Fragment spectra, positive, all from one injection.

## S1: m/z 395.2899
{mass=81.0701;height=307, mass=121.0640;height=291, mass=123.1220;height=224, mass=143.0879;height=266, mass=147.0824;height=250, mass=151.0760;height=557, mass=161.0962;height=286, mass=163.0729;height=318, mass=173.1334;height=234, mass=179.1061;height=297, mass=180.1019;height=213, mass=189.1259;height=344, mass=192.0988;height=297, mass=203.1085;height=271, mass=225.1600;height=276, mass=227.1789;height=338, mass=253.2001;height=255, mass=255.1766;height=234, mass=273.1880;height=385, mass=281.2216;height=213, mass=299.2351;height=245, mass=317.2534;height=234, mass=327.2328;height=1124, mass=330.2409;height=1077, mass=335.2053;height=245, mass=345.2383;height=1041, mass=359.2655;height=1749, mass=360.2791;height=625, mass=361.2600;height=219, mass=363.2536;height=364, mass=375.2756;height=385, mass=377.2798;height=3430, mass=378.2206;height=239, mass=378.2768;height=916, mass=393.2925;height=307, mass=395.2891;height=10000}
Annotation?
Neutral losses: H2O to 377.2798. Fragment formulas: 377.2798 C22H37N2O3+, 330.2409 C21H32NO2+, 189.1259 C13H17O+, 81.0701 C6H9+. Tentative composition C22H39N2O4+. Retention time: 4.9 min.

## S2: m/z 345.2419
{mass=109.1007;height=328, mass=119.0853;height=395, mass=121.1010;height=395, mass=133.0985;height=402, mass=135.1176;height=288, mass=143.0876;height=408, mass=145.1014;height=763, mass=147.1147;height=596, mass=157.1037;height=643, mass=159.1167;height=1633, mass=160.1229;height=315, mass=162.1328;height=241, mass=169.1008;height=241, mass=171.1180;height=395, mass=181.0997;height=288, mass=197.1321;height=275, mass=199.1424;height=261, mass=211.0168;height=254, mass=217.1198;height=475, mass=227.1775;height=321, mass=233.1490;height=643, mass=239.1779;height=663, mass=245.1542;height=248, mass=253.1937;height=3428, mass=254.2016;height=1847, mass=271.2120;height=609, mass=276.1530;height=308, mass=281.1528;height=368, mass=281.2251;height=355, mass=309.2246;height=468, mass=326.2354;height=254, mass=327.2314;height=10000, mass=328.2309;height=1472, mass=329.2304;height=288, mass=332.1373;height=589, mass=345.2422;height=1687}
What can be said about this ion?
Neutral losses: H2O to 327.2314. C22H33O3+; most likely C22H36O5 as [M+H-2H2O]+. No structure assigned. Class: Steroids and steroid derivatives. Estimated probability 0.73. Retention time: 4.9 min.
Chance of each structure for C22H36O5 [M+H-2H2O]+: 0.08 Bisnorcholic acid, CC(C(=O)O)C1CCC2C3C(O)CC4CC(O)CCC4(C)C3CC(O)C12C; 0.07 Dinoravicholic acid, CC(C(=O)O)C1C(O)CC2C3C(O)CC4CC(O)CCC4(C)C3CCC21C; 0.85 none of these

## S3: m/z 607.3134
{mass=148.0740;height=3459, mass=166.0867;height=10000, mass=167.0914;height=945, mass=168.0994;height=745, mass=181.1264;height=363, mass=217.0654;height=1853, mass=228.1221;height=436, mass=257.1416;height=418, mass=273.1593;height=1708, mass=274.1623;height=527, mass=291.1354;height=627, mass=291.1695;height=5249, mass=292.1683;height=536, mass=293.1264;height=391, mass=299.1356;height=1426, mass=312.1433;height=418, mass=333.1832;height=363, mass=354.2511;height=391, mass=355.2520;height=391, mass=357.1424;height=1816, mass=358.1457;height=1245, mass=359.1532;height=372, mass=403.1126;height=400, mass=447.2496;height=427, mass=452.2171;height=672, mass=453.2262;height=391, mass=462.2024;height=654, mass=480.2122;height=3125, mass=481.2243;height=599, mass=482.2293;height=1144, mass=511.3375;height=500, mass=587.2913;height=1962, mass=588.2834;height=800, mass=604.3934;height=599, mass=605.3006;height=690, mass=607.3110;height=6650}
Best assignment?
C33H43N4O7+; most likely C33H42N4O7 as [M+H]+. No structure assigned. Class: Tetrapyrroles and derivatives. Estimated probability 0.73. Retention time: 4.9 min.

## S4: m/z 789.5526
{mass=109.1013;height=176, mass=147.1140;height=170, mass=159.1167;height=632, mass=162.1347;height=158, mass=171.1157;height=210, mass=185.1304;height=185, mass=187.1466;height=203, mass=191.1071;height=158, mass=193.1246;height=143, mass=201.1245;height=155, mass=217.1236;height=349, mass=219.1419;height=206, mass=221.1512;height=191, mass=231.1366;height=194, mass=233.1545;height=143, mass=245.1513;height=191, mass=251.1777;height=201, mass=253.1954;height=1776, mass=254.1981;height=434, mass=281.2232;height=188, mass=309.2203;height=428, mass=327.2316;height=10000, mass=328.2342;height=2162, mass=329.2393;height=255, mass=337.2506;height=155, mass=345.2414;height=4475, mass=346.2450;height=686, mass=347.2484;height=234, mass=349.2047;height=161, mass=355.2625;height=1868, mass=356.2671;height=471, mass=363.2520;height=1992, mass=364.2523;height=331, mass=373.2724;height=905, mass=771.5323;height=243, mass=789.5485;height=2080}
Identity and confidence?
Tentative composition C46H77O10+. A better scan would help confirm this. Estimated probability 0.73. Retention time: 5.0 min.
Chance of each structure for C23H38O5 [2M+H]+: 0.24 Norcholic acid, CC(CC(=O)O)C1CCC2C3C(O)CC4CC(O)CCC4(C)C3CC(O)C12C; 0.06 Noravicholic acid, CC(CC(=O)O)C1C(O)CC2C3C(O)CC4CC(O)CCC4(C)C3CCC21C; 0.70 none of these

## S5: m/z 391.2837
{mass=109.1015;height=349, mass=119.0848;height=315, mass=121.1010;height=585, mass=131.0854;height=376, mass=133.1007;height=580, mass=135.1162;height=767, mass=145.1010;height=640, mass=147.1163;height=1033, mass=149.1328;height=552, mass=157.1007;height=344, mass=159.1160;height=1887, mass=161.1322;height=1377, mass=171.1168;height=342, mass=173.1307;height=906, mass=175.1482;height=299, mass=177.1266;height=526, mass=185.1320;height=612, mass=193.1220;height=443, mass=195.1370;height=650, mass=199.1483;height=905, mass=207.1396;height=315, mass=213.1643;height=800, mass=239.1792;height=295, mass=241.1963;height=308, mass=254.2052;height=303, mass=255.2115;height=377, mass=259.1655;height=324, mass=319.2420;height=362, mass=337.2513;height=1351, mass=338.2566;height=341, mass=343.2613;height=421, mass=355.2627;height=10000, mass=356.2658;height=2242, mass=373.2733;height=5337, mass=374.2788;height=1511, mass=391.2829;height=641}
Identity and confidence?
Neutral losses: H2O to 373.2733, 2 H2O to 355.2627, 3 H2O to 337.2513. [M+H-H2O]+ of C24H40O5; probably cholic acid, CC(CCC(=O)O)C1CCC2C3C(O)CC4CC(O)CCC4(C)C3CC(O)C12C or a near isomer. Class: Steroids and steroid derivatives. Estimated probability 0.76. Retention time: 5.0 min.
Chance of each structure: 0.18 cholic acid, CC(CCC(=O)O)C1CCC2C3C(O)CC4CC(O)CCC4(C)C3CC(O)C12C as [M+H-H2O]+; 0.04 CC(CCC(=O)O)C1CCC2C3CCC4CC(O)CCC4(C)C34OC4CC12C as [M+H]+; 0.04 3beta-Hydroxy-11-oxo-5beta-cholan-24-oic Acid, CC(CCC(=O)O)C1CCC2C3CCC4CC(O)CCC4(C)C3C(=O)CC12C as [M+H]+; 0.04 CC(CCC(=O)O)C1CCC2C3C(O)CC4CC(O)CCC4(C)C3C(O)CC12C as [M+H-H2O]+; 0.04 3alpha,12alpha,15alpha-Trihydroxy-5beta-cholan-24-oic Acid, CC(CCC(=O)O)C1CC(O)C2C3CCC4CC(O)CCC4(C)C3CC(O)C12C as [M+H-H2O]+; 0.66 none of these

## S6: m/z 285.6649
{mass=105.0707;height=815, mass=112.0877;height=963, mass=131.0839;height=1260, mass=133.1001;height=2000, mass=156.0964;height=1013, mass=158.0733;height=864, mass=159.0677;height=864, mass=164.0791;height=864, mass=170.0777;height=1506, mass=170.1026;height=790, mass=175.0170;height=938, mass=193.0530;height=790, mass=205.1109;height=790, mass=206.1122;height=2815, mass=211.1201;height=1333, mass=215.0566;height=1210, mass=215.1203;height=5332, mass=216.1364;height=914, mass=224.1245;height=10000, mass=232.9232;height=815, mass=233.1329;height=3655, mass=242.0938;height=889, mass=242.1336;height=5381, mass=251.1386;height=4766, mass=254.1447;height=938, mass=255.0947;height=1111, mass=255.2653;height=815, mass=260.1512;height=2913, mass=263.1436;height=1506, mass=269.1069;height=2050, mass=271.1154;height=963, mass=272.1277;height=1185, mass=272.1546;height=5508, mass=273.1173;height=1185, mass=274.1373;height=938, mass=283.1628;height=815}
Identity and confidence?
Unassigned. Retention time: 5.0 min.

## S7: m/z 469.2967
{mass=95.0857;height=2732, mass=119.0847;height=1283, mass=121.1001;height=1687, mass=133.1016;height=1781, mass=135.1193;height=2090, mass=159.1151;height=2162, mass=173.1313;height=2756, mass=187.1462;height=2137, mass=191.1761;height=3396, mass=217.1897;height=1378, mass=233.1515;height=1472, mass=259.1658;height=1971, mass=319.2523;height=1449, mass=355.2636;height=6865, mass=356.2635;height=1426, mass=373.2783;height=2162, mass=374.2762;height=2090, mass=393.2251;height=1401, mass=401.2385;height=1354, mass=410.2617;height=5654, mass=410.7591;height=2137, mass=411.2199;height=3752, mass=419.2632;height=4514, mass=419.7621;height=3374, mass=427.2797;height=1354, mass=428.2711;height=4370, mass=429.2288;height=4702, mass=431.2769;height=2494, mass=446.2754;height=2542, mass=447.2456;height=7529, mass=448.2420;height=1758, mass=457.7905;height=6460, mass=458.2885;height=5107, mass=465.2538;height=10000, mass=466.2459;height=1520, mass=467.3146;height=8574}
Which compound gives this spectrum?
By mass alone: 173.1313 C13H17+, 133.1016 C10H13+, 121.1001 C9H13+, 119.0847 C9H11+, 95.0857 C7H11+. Retention time: 5.0 min.

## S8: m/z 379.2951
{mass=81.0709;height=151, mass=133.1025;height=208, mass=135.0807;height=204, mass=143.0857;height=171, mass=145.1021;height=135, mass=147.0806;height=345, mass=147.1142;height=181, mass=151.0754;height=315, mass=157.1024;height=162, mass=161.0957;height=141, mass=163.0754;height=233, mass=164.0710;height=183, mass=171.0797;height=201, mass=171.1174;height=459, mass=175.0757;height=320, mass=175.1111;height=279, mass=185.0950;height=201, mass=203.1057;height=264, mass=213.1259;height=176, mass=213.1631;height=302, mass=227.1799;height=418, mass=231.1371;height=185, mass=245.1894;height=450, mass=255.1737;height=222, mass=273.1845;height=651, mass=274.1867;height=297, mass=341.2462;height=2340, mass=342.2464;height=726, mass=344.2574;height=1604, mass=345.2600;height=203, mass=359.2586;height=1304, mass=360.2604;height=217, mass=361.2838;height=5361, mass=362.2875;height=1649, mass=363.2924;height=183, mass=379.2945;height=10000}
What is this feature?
Neutral losses: H2O to 361.2838, H2O + NH3 to 344.2574. C22H39N2O3+; most likely C22H38N2O3 as [M+H]+. No structure assigned. Estimated probability 0.77. Retention time: 5.0 min.

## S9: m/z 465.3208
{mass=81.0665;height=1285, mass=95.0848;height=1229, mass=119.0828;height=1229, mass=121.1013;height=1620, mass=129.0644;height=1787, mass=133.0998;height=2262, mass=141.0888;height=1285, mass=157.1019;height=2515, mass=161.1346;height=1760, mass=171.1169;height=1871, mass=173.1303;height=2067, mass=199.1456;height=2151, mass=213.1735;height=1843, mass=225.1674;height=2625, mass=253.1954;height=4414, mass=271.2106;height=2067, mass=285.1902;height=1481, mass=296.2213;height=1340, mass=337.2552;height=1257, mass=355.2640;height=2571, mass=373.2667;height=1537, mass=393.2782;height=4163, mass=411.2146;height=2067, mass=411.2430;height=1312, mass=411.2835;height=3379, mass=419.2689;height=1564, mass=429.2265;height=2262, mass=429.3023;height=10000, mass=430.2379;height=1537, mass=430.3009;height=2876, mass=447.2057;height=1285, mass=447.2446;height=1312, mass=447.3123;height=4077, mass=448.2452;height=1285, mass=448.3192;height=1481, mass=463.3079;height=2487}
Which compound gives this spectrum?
Fragment formulas: 393.2782 C27H37O2+, 355.2640 C24H35O2+, 253.1954 C19H25+, 171.1169 C13H15+. Composition C27H45O6+; not identified further. Retention time: 5.0 min.

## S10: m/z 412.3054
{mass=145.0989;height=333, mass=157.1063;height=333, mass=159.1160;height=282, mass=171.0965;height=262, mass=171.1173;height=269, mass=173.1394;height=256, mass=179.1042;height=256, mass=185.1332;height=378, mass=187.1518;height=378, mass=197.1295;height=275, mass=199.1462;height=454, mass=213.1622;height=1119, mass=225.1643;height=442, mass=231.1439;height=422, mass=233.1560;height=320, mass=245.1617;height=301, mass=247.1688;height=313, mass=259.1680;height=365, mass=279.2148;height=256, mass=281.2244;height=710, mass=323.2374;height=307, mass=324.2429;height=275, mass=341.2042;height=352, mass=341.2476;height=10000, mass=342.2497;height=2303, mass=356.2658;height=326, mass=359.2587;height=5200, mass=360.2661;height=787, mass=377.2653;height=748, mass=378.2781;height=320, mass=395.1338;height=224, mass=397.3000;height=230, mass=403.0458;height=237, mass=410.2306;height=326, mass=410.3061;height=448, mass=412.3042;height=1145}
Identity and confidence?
Composition C23H42NO5+; not identified further. A better scan would help confirm this. Estimated probability 0.92. Retention time: 5.0 min.

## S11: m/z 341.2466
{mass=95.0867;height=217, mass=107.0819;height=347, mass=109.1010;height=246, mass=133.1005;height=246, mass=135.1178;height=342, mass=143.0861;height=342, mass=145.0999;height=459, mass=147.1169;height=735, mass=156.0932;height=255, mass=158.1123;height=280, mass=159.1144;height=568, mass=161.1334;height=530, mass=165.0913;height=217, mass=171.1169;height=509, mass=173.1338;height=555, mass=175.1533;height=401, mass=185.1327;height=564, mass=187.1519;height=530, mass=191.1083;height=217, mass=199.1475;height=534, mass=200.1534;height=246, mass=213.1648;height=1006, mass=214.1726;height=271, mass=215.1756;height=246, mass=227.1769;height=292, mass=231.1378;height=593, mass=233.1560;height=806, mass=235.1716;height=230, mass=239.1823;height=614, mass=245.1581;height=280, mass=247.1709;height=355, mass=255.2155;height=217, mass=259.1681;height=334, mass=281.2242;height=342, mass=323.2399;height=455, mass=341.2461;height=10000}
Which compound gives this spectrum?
Neutral losses: C2H4O2 to 281.2242. Peaks explained: 231.1378 C15H19O2+, 147.1169 C11H15+. Composition C23H33O2+; not identified further. May be an in-source fragment. Retention time: 5.1 min.

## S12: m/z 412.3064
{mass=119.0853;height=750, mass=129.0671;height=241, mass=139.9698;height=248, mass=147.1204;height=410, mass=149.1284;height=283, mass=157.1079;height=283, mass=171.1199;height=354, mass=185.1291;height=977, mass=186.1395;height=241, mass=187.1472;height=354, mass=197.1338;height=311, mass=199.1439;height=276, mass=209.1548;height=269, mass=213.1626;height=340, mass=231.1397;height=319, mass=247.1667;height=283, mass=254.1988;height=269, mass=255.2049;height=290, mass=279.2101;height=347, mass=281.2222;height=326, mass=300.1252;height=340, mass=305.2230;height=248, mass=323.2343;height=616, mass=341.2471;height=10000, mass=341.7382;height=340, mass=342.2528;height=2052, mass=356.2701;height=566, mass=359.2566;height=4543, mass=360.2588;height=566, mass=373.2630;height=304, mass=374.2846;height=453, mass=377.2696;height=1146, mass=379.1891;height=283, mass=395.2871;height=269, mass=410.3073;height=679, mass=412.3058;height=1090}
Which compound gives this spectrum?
Neutral losses: H2O + NH3 to 377.2696. [M+NH4]+ of C23H38O5; best candidate, uncertain: Norcholic acid, CC(CC(=O)O)C1CCC2C3C(O)CC4CC(O)CCC4(C)C3CC(O)C12C. Class: Steroids and steroid derivatives. Estimated probability 0.50. Retention time: 5.1 min.
Chance of each structure for C23H38O5 [M+NH4]+: 0.50 Norcholic acid, CC(CC(=O)O)C1CCC2C3C(O)CC4CC(O)CCC4(C)C3CC(O)C12C; 0.06 CC(CCC(=O)O)C1CCC2C1C(O)CC1C2C(O)CC2CC(O)CCC21C; 0.05 Noravicholic acid, CC(CC(=O)O)C1C(O)CC2C3C(O)CC4CC(O)CCC4(C)C3CCC21C; 0.39 none of these

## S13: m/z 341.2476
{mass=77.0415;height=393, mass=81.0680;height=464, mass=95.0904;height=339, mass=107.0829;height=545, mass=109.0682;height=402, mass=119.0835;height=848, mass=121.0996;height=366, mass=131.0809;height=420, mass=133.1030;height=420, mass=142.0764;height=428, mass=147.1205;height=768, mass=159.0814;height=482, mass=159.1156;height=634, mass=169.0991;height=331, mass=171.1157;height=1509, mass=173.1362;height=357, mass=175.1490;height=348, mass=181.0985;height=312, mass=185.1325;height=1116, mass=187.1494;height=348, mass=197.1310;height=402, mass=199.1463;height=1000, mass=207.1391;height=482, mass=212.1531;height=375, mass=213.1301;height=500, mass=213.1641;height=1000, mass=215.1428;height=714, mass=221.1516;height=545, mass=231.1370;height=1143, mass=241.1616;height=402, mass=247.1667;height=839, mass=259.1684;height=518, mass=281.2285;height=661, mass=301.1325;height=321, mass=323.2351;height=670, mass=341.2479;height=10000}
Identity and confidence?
Composition C23H33O2+; not identified further. May be an in-source fragment. Retention time: 5.1 min.

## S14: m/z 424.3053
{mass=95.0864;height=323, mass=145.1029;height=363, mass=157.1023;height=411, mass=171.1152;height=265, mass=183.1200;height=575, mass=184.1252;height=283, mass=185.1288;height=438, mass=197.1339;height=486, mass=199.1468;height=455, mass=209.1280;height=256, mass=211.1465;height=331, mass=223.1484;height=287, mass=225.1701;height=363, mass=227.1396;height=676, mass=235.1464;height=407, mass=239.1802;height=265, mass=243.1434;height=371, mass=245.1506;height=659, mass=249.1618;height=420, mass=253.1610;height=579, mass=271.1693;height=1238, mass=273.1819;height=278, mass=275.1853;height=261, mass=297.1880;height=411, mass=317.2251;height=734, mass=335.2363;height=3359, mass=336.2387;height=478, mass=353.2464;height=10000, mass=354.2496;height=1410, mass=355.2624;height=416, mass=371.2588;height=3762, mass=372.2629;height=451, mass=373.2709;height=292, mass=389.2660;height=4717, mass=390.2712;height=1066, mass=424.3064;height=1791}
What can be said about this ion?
Assigned ions: 389.2660 C24H37O4+, 371.2588 C24H35O3+, 353.2464 C24H33O2+, 335.2363 C24H31O+. [M+NH4]+ of C24H38O5; best candidate, uncertain: 7-Ketodeoxycholic acid, CC(CCC(=O)O)C1CCC2C3C(=O)CC4CC(O)CCC4(C)C3CC(O)C12C. Estimated probability 0.65. Retention time: 5.1 min.
Chance of each structure for C24H38O5 [M+NH4]+: 0.65 7-Ketodeoxycholic acid, CC(CCC(=O)O)C1CCC2C3C(=O)CC4CC(O)CCC4(C)C3CC(O)C12C; 0.35 none of these

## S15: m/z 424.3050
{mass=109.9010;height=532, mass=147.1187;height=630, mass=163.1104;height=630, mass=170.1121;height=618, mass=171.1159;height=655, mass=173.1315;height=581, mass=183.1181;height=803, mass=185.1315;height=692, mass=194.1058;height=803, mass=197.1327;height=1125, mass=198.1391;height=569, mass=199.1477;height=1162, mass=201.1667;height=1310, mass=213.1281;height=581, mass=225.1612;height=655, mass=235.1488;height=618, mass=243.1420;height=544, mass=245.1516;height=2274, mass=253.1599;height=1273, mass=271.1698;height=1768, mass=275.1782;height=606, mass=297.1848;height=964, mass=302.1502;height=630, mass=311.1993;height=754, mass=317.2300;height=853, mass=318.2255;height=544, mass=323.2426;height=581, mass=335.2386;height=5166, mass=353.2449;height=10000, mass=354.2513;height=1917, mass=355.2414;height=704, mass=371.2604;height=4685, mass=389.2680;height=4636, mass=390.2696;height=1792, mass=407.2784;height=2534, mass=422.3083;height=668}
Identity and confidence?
Neutral losses: NH3 to 407.2784, H2O + NH3 to 389.2680. [M+NH4]+ of C24H38O5; best candidate, uncertain: 7-Ketodeoxycholic acid, CC(CCC(=O)O)C1CCC2C3C(=O)CC4CC(O)CCC4(C)C3CC(O)C12C. Retention time: 5.1 min.

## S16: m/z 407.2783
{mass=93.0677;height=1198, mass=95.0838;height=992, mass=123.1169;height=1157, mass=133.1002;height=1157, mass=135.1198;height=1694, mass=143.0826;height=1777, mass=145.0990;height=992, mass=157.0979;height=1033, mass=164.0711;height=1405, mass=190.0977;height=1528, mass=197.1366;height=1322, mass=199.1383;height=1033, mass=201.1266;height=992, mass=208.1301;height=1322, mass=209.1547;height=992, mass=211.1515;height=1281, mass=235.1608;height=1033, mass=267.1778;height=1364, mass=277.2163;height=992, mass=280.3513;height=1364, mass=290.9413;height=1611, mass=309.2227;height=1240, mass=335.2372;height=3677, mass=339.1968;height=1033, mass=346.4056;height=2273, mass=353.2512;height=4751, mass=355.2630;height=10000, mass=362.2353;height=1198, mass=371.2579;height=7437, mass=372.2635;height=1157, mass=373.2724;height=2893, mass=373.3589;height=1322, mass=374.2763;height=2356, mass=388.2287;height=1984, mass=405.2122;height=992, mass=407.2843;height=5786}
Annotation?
Neutral losses: 2 H2O to 371.2579. By mass alone: 133.1002 C10H13+, 123.1169 C9H15+. Retention time: 5.2 min.

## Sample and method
Sample origin: Mus musculus
Instrument: maXis
Health: autism spectrum disorder model
Dataset: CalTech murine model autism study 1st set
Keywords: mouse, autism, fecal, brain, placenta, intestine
